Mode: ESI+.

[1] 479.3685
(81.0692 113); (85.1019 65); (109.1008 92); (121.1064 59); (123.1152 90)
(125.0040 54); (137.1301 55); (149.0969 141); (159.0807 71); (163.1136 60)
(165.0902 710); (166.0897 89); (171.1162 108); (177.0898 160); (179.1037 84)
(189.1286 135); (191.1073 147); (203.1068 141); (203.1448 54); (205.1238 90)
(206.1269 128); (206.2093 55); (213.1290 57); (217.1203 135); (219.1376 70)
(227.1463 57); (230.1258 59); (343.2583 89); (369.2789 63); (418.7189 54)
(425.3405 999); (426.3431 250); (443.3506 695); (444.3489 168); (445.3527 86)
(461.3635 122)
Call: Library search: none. No confident formula. By mass alone: 171.1162 C13H15+, 109.1008 C8H13+, 81.0692 C6H9+. tR 371 s.

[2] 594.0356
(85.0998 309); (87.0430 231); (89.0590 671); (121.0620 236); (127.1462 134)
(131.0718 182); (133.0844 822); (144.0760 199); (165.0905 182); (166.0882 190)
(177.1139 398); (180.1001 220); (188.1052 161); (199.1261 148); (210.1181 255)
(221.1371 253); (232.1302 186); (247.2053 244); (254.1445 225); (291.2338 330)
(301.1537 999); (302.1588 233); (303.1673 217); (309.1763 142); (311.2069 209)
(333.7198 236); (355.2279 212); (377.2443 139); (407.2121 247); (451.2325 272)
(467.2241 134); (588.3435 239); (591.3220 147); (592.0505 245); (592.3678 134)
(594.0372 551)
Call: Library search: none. No confident formula. By mass alone: 144.0760 C5H10N3O2+, 89.0590 C4H9O2+. Often a marker: 89.0590 (polyethylene glycol unit); isomers are possible. tR 377 s.

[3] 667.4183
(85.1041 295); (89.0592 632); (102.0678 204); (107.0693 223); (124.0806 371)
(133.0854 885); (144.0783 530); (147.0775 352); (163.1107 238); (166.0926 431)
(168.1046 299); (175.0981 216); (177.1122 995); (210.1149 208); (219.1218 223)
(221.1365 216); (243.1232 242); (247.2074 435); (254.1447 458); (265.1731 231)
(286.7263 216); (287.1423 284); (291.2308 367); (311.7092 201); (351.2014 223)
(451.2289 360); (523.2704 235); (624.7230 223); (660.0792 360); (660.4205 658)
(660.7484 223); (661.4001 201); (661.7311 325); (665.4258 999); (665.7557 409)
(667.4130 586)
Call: Tentative composition C38H60NaO8+. tR 374 s.

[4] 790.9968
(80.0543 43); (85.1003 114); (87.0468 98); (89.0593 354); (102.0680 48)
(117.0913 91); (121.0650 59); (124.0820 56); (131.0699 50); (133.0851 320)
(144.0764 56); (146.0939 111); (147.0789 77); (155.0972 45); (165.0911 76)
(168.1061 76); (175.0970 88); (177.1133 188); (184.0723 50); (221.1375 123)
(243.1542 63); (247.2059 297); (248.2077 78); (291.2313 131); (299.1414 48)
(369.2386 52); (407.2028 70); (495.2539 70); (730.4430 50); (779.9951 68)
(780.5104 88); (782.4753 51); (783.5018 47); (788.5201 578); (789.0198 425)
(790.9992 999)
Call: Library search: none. No confident formula. By mass alone: 165.0911 C10H13O2+, 144.0764 C5H10N3O2+, 131.0699 C6H11O3+, 121.0650 C8H9O+, 117.0913 C6H13O2+, 89.0593 C4H9O2+, 85.1003 C6H13+. Often a marker: 89.0593 (polyethylene glycol unit); isomers are possible. tR 377 s.

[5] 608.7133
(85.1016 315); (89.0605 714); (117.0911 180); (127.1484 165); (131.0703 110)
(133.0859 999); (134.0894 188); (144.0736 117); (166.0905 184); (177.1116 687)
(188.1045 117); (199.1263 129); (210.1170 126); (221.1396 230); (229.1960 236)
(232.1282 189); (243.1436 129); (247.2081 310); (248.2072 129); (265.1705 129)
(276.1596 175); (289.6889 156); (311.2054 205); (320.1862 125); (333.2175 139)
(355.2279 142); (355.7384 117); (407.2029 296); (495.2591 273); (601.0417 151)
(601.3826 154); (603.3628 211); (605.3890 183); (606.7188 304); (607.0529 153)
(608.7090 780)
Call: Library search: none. No confident formula. By mass alone: 131.0703 C6H11O3+, 127.1484 C9H19+, 117.0911 C6H13O2+, 85.1016 C6H13+. tR 376 s.

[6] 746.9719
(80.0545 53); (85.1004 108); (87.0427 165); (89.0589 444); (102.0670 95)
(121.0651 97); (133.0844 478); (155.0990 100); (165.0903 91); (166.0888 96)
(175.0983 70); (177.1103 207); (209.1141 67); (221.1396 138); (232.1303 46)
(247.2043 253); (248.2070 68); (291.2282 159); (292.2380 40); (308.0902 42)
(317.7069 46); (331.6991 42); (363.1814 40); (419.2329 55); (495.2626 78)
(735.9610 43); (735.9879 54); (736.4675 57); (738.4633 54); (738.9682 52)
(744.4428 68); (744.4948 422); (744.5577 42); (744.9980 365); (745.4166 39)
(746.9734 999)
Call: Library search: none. No confident formula. By mass alone: 121.0651 C8H9O+, 89.0589 C4H9O2+, 85.1004 C6H13+. Often a marker: 89.0589 (polyethylene glycol unit); isomers are possible. tR 378 s.

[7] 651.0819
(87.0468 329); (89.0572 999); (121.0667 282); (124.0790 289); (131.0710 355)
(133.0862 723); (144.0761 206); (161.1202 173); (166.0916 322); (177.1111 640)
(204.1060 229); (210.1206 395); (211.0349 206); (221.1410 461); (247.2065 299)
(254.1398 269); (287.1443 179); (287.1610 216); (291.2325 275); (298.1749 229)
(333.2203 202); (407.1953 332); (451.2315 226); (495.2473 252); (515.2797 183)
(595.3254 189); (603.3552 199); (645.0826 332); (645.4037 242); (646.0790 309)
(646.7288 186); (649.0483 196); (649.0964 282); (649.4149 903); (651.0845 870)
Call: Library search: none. No confident formula. By mass alone: 144.0761 C5H10N3O2+. tR 374 s.

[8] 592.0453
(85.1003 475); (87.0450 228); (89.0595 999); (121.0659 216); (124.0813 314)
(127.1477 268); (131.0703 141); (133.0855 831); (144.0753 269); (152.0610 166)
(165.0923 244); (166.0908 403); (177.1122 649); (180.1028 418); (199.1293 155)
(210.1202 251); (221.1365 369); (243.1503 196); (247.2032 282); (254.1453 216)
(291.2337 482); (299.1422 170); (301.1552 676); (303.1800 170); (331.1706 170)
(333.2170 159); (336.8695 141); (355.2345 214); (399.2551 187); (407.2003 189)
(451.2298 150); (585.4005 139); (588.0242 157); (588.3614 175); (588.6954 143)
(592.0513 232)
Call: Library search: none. No confident formula. By mass alone: 131.0703 C6H11O3+, 127.1477 C9H19+, 89.0595 C4H9O2+, 85.1003 C6H13+. Often a marker: 89.0595 (polyethylene glycol unit); isomers are possible. tR 376 s.

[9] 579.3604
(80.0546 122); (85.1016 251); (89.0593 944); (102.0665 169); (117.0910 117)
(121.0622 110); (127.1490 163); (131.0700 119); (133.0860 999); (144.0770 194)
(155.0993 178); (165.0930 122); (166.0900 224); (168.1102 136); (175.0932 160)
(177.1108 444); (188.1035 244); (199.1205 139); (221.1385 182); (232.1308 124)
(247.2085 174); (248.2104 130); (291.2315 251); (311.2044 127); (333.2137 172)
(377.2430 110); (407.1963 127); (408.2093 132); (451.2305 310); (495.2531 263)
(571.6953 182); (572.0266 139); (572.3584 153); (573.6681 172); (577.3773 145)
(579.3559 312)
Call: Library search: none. No confident formula. By mass alone: 131.0700 C6H11O3+, 117.0910 C6H13O2+, 89.0593 C4H9O2+, 85.1016 C6H13+. Often a marker: 89.0593 (polyethylene glycol unit); isomers are possible. tR 377 s.

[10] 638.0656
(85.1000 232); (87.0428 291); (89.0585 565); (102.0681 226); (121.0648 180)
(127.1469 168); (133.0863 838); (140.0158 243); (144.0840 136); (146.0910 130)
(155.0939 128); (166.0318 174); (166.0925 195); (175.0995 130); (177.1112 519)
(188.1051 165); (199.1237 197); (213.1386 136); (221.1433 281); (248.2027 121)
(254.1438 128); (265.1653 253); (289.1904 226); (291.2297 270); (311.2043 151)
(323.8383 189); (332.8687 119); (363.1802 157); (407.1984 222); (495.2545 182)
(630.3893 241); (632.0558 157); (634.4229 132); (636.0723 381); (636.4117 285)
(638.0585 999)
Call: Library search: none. No confident formula. By mass alone: 121.0648 C8H9O+. tR 374 s.

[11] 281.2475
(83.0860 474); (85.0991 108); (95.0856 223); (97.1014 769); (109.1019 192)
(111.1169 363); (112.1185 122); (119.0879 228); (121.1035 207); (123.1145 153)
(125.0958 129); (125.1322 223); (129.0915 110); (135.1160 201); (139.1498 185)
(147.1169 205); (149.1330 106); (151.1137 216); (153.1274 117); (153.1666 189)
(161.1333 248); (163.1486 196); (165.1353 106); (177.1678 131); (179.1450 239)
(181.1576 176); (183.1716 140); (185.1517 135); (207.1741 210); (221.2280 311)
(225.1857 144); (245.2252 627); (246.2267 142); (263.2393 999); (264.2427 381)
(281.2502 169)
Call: Ion formula C18H33O2+; adduct and structure open. tR 373 s.

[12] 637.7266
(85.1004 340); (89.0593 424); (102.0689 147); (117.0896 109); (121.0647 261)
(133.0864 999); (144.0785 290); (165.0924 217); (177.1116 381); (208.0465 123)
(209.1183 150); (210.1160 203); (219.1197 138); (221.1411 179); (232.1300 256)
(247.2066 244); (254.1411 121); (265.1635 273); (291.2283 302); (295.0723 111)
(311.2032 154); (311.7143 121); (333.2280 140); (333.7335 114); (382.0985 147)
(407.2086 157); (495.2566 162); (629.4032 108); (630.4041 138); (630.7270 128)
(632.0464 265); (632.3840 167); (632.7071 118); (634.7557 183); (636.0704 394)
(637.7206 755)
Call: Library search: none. No confident formula. By mass alone: 121.0647 C8H9O+, 89.0593 C4H9O2+, 85.1004 C6H13+. Often a marker: 89.0593 (polyethylene glycol unit); isomers are possible. tR 375 s.

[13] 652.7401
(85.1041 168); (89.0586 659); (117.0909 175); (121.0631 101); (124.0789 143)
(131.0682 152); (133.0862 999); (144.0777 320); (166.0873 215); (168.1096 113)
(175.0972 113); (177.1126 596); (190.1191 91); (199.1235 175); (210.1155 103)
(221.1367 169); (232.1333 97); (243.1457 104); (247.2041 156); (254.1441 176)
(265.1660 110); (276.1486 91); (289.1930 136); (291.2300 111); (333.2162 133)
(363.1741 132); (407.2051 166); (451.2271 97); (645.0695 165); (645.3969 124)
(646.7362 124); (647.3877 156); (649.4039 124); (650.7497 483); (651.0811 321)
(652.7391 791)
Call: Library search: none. No confident formula. By mass alone: 117.0909 C6H13O2+. tR 374 s.

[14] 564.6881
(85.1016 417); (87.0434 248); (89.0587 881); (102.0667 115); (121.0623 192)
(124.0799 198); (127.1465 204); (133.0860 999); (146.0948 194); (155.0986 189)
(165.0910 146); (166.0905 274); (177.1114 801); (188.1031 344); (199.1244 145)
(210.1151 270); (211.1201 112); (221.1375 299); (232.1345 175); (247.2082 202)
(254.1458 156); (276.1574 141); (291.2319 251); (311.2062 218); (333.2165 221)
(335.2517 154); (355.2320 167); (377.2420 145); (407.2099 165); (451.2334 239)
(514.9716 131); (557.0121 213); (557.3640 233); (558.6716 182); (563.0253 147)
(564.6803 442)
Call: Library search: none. No confident formula. By mass alone: 165.0910 C10H13O2+, 87.0434 C4H7O2+, 85.1016 C6H13+. tR 376 s.

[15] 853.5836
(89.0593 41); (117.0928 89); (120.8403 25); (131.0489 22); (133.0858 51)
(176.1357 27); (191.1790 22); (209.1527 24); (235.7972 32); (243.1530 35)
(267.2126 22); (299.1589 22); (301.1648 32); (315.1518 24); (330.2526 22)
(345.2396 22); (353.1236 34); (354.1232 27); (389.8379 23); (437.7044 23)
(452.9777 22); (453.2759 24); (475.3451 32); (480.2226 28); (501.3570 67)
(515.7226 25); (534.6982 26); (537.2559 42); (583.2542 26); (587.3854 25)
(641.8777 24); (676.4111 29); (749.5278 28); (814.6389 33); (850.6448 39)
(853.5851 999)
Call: Tentative composition C42H86NaO15+. This ion alone may not settle the call. tR 371 s.

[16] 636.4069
(80.0540 136); (85.1003 125) C6H13+; (87.0441 246) C4H7O2+; (89.0603 999); (102.0704 144)
(121.0638 180) C8H9O+; (124.0804 140); (133.0847 925); (165.0890 187) C8H14NaO2+; (168.1010 125) C9H14NO2+
(177.1117 500); (199.1330 112) C11H19O3+; (208.0427 119) C4H11NNaO7+; (210.1156 308); (221.1389 204)
(232.1323 223) C14H18NO2+; (234.1412 119); (243.1209 119); (247.2083 418); (254.1435 185)
(291.2330 335); (330.7362 178); (333.2125 341); (355.2148 195); (366.2311 148)
(379.8830 115); (407.2090 197); (495.2615 121); (630.3905 138); (630.7333 218)
(631.4052 125); (632.0567 193); (632.3807 174); (632.7114 142); (634.7651 144)
(636.4027 295) C33H59NNaO9+ precursor
Call: Tentative composition C33H59NNaO9+. This ion alone may not settle the call. (p = 0.68). tR 374 s.

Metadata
Source: Homo sapiens
MS platform: maXis impact HD
Extract: 90% ethanol-water
Method: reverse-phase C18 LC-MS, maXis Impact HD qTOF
Material: stool (fecal swab)
Project: American Gut Phase 1 - Metabolomics
